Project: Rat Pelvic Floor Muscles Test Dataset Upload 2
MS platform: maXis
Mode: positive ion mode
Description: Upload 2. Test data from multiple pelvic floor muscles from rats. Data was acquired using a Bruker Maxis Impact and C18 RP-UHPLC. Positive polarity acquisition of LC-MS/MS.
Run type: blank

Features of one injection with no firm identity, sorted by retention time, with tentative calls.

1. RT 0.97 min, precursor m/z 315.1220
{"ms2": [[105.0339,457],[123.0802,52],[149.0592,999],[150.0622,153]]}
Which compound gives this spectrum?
[M+H]+ of C18H18O5, probably Diethylene glycol dibenzoate, O=C(OCCOCCOC(=O)c1ccccc1)c1ccccc1.
Structure candidates for C18H18O5 [M+H]+, most likely first: Diethylene glycol dibenzoate, O=C(OCCOCCOC(=O)c1ccccc1)c1ccccc1 72%; none of these 28%
Peak formulas, by exact mass: 105.0339 C7H5O+ benzoyl; 149.0592 C9H9O2+

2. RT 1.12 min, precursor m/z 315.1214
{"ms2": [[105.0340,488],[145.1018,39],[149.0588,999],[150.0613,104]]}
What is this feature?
[M+H]+ of C18H18O5, probably Diethylene glycol dibenzoate, O=C(OCCOCCOC(=O)c1ccccc1)c1ccccc1.
Structure candidates for C18H18O5 [M+H]+, most likely first: Diethylene glycol dibenzoate, O=C(OCCOCCOC(=O)c1ccccc1)c1ccccc1 72%; none of these 28%
Peak formulas, by exact mass: 105.0340 C7H5O+ benzoyl; 149.0588 C9H9O2+

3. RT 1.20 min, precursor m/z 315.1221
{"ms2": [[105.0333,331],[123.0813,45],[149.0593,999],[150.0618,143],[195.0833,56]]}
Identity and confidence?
[M+H]+ of C18H18O5, probably Diethylene glycol dibenzoate, O=C(OCCOCCOC(=O)c1ccccc1)c1ccccc1.
Structure candidates for C18H18O5 [M+H]+, most likely first: Diethylene glycol dibenzoate, O=C(OCCOCCOC(=O)c1ccccc1)c1ccccc1 72%; none of these 28%
Peak formulas, by exact mass: 105.0333 C7H5O+ benzoyl; 149.0593 C9H9O2+

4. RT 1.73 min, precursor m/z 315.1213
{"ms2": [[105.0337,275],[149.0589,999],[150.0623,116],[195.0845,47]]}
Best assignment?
[M+H]+ of C18H18O5, probably Diethylene glycol dibenzoate, O=C(OCCOCCOC(=O)c1ccccc1)c1ccccc1.
Structure candidates for C18H18O5 [M+H]+, most likely first: Diethylene glycol dibenzoate, O=C(OCCOCCOC(=O)c1ccccc1)c1ccccc1 72%; none of these 28%
Peak formulas, by exact mass: 105.0337 C7H5O+ benzoyl; 149.0589 C9H9O2+

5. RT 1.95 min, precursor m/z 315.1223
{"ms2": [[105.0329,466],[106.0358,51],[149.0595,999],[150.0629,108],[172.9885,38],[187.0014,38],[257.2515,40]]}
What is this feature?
[M+H]+ of C18H18O5, probably Diethylene glycol dibenzoate, O=C(OCCOCCOC(=O)c1ccccc1)c1ccccc1.
Structure candidates for C18H18O5 [M+H]+, most likely first: Diethylene glycol dibenzoate, O=C(OCCOCCOC(=O)c1ccccc1)c1ccccc1 71%; none of these 29%
Peak formulas, by exact mass: 105.0329 C7H5O+ benzoyl; 149.0595 C9H9O2+

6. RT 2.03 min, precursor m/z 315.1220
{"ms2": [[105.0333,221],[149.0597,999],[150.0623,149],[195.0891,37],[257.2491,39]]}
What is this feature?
[M+H]+ of C18H18O5, probably Diethylene glycol dibenzoate, O=C(OCCOCCOC(=O)c1ccccc1)c1ccccc1.
Structure candidates for C18H18O5 [M+H]+, most likely first: Diethylene glycol dibenzoate, O=C(OCCOCCOC(=O)c1ccccc1)c1ccccc1 72%; none of these 28%
Peak formulas, by exact mass: 105.0333 C7H5O+ benzoyl; 149.0597 C9H9O2+

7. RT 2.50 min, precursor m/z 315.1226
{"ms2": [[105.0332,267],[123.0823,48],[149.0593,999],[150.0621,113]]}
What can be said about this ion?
[M+H]+ of C18H18O5, probably Diethylene glycol dibenzoate, O=C(OCCOCCOC(=O)c1ccccc1)c1ccccc1.
Structure candidates for C18H18O5 [M+H]+, most likely first: Diethylene glycol dibenzoate, O=C(OCCOCCOC(=O)c1ccccc1)c1ccccc1 72%; none of these 28%
Peak formulas, by exact mass: 105.0332 C7H5O+ benzoyl; 149.0593 C9H9O2+

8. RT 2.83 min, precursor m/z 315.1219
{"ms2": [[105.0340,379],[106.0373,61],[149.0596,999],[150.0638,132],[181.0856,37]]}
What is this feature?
[M+H]+ of C18H18O5, probably Diethylene glycol dibenzoate, O=C(OCCOCCOC(=O)c1ccccc1)c1ccccc1.
Structure candidates for C18H18O5 [M+H]+, most likely first: Diethylene glycol dibenzoate, O=C(OCCOCCOC(=O)c1ccccc1)c1ccccc1 72%; none of these 28%
Peak formulas, by exact mass: 105.0340 C7H5O+ benzoyl; 149.0596 C9H9O2+

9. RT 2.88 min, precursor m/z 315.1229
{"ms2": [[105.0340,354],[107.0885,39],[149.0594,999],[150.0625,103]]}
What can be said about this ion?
[M+H]+ of C18H18O5, probably Diethylene glycol dibenzoate, O=C(OCCOCCOC(=O)c1ccccc1)c1ccccc1.
Structure candidates for C18H18O5 [M+H]+, most likely first: Diethylene glycol dibenzoate, O=C(OCCOCCOC(=O)c1ccccc1)c1ccccc1 72%; none of these 28%
Peak formulas, by exact mass: 105.0340 C7H5O+ benzoyl; 149.0594 C9H9O2+

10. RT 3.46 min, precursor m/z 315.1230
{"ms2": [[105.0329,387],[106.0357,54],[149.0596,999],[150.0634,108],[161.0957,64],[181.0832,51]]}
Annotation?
[M+H]+ of C18H18O5, probably Diethylene glycol dibenzoate, O=C(OCCOCCOC(=O)c1ccccc1)c1ccccc1.
Structure candidates for C18H18O5 [M+H]+, most likely first: Diethylene glycol dibenzoate, O=C(OCCOCCOC(=O)c1ccccc1)c1ccccc1 71%; none of these 29%
Peak formulas, by exact mass: 105.0329 C7H5O+ benzoyl; 149.0596 C9H9O2+; 161.0957 C11H13O+

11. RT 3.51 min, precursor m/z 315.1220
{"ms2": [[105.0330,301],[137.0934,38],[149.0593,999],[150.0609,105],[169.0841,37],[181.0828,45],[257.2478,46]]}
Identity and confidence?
[M+H]+ of C18H18O5, probably Diethylene glycol dibenzoate, O=C(OCCOCCOC(=O)c1ccccc1)c1ccccc1.
Structure candidates for C18H18O5 [M+H]+, most likely first: Diethylene glycol dibenzoate, O=C(OCCOCCOC(=O)c1ccccc1)c1ccccc1 71%; none of these 29%
Peak formulas, by exact mass: 105.0330 C7H5O+ benzoyl; 149.0593 C9H9O2+

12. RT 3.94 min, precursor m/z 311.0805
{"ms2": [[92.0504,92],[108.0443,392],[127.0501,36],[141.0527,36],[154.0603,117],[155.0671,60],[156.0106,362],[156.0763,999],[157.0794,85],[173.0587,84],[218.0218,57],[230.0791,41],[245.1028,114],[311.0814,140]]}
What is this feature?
[M+H]+ of C12H14N4O4S, probably Sulfadimethoxine, COc1cc(NS(=O)(=O)c2ccc(N)cc2)nc(OC)n1. Likely class: Benzene and substituted derivatives.
Structure candidates for C12H14N4O4S [M+H]+, most likely first: Sulfadimethoxine, COc1cc(NS(=O)(=O)c2ccc(N)cc2)nc(OC)n1 79%; sulphamoprine, COc1cc(OC)nc(NS(=O)(=O)c2ccc(N)cc2)n1 9%; Sulfadoxine, COc1ncnc(NS(=O)(=O)c2ccc(N)cc2)c1OC 5%; none of these 7%
Peak formulas, by exact mass: 108.0443 C6H6NO+; 154.0603 C6H8N3O2+; 156.0106 C6H6NO2S+; 156.0763 C6H10N3O2+; 218.0218 C6H8N3O4S+ (loss of C6H7N); 245.1028 C12H13N4O2+ (loss of H2O2S); 311.0814 C12H15N4O4S+ (precursor)

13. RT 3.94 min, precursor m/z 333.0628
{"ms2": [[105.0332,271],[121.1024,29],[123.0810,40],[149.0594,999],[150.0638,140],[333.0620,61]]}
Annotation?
[M+Na]+ of C12H14N4O4S; best candidate, uncertain: Sulfadimethoxine, COc1cc(NS(=O)(=O)c2ccc(N)cc2)nc(OC)n1. Another ion of the same compound would help confirm this.
Peak formulas, by exact mass: 105.0332 C7H5O+; 149.0594 C9H9O2+; 333.0620 C12H14N4NaO4S+ (precursor)

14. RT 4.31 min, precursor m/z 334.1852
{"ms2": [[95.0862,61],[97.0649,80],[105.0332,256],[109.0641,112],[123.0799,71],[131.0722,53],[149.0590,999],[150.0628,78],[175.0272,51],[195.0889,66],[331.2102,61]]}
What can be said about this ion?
By mass alone: 97.0649 C6H9O+.

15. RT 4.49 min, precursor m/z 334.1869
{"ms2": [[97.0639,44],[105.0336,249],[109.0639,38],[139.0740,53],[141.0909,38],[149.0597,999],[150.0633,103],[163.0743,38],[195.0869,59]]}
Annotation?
No annotation.

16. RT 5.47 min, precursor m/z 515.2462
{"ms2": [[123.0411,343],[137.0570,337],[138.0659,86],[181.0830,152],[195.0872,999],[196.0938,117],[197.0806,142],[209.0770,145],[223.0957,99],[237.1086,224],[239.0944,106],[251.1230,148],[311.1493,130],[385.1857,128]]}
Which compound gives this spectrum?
Tentative composition C21H35N6O9+. The call may need more than this one scan.
Peak formulas, by exact mass: 138.0659 C6H8N3O+; 239.0944 C15H13NO2+•; 251.1230 C9H19N2O6+; 311.1493 C16H23O6+

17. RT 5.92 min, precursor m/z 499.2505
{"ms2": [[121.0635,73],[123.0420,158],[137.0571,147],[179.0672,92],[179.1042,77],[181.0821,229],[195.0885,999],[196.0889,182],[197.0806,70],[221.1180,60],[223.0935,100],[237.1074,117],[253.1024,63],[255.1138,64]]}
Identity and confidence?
Tentative composition C23H40NaO10+. Much of the strong signal is not assigned to this ion.

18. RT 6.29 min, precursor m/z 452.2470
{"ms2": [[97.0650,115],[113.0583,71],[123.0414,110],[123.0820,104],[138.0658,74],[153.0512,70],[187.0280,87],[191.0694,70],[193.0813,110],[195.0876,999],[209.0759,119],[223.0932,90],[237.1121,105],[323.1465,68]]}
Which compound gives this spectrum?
By mass alone: 138.0658 C6H8N3O+, 97.0650 C6H9O+.

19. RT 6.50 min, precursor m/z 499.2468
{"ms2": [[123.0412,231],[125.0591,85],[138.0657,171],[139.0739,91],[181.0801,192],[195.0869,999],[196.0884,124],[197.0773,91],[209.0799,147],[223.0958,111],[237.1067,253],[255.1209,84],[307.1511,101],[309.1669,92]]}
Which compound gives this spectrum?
By mass alone: 138.0657 C6H8N3O+, 125.0591 C7H9O2+.

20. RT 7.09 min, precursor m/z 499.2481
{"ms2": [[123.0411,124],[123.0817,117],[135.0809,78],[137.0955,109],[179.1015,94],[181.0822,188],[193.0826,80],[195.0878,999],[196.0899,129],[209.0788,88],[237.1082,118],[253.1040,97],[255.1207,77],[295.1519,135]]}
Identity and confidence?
By mass alone: 137.0955 C9H13O+.

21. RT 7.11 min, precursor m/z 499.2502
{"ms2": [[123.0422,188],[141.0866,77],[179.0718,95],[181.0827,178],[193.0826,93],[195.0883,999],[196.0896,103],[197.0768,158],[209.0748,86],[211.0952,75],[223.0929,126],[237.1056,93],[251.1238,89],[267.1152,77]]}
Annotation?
Tentative composition C23H40NaO10+. Much of the strong signal is not assigned to this ion.

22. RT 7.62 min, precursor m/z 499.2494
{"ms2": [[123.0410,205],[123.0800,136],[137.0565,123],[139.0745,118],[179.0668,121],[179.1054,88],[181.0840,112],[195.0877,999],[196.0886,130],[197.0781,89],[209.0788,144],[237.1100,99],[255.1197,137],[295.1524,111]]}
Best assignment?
Tentative composition C23H40NaO10+.

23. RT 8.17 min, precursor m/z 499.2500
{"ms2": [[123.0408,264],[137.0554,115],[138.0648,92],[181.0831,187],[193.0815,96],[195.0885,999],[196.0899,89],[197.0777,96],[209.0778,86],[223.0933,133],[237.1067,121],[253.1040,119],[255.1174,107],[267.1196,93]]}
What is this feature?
Unknown.

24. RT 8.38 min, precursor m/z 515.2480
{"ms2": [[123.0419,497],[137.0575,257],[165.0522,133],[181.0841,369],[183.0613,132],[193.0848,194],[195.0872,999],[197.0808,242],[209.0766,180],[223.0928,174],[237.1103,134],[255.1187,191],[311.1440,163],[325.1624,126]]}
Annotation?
Unknown.

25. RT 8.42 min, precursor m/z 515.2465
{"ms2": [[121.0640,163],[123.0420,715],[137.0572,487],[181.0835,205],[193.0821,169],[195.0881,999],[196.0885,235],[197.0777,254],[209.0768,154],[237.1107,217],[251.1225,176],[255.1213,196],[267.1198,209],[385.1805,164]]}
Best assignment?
Tentative composition C21H35N6O9+. The call may need more than this one scan.
Peak formulas, by exact mass: 251.1225 C9H19N2O6+

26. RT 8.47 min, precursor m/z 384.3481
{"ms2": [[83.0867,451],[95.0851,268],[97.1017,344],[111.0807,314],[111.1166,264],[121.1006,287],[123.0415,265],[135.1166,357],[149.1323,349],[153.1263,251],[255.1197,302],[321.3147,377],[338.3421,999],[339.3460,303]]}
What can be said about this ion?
Neutral losses: CH2O2 to 338.3421. By mass alone: 149.1323 C11H17+, 135.1166 C10H15+, 121.1006 C9H13+, 111.1166 C8H15+, 111.0807 C7H11O+, 95.0851 C7H11+.

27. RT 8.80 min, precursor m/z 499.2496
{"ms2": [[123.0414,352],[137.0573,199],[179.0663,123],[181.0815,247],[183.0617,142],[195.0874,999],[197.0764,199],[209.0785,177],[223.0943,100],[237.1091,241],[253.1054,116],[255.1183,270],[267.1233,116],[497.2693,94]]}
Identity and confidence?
Tentative composition C23H40NaO10+.

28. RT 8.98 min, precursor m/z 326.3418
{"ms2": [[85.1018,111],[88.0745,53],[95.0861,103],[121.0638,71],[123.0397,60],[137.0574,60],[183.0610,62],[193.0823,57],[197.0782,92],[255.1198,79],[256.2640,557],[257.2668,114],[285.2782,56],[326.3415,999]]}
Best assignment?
[M+H]+ of C21H43NO; a weak lead is amylamine-C16:0, CCCCCCCCCCCCCCCC(=O)NCCCCC or something close to it. This scan alone may not settle the call.
Structure candidates for C21H43NO [M+H]+, most likely first: amylamine-C16:0, CCCCCCCCCCCCCCCC(=O)NCCCCC 12%; N-(3-methylbutyl)hexadecanamide, CCCCCCCCCCCCCCCC(=O)NCCC(C)C 4%; none of these 84%
Peak formulas, by exact mass: 85.1018 C6H13+; 95.0861 C7H11+; 256.2640 C16H34NO+ (loss of C5H10); 326.3415 C21H44NO+ (precursor)

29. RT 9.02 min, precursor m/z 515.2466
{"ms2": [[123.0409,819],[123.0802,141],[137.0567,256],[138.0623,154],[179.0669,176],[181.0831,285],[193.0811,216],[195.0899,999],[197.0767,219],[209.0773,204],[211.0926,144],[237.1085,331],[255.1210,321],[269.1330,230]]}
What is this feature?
Tentative composition C21H35N6O9+. The call may need more than this one scan.
